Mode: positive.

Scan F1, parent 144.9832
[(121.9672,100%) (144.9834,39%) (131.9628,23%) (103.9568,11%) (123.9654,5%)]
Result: Likely inorganic or metal-containing ion. This scan alone may not settle the call. Estimated probability 0.60. RT = 480 s

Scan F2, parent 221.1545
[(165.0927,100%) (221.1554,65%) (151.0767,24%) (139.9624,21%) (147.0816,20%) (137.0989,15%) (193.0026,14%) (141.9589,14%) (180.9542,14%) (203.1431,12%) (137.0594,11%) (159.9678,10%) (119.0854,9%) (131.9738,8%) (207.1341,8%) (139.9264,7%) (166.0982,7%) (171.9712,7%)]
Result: Assigned ions: 165.0927 C10H13O2+, 151.0767 C9H11O2+, 147.0816 C10H11O+. Tentatively 2,2,5,7,8-Pentamethyl-6-chromanol, Cc1c(C)c2c(c(C)c1O)CCC(C)(C)O2 (C14H20O2, [M+H]+). Estimated probability 0.56. RT = 488 s.
Possible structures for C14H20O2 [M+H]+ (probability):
  2,2,5,7,8-Pentamethyl-6-chromanol, Cc1c(C)c2c(c(C)c1O)CCC(C)(C)O2 (0.56)
  2-ethyl-2,4,6,7-tetramethyl-3H-1-benzofuran-5-ol, CCC1(C)Cc2c(C)c(O)c(C)c(C)c2O1 (0.04)
  something else (0.40)

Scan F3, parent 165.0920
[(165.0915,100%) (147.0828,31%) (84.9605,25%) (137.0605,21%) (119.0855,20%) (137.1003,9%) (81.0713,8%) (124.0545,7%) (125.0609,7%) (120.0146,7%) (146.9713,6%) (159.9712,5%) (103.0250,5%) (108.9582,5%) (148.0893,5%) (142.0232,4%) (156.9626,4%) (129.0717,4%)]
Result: Peaks explained: 137.0605 C8H9O2+, 119.0855 C9H11+. Tentative composition C10H13O2+. RT = 488 s

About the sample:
Acquired on: maXis 4G
Run type: blank
Project: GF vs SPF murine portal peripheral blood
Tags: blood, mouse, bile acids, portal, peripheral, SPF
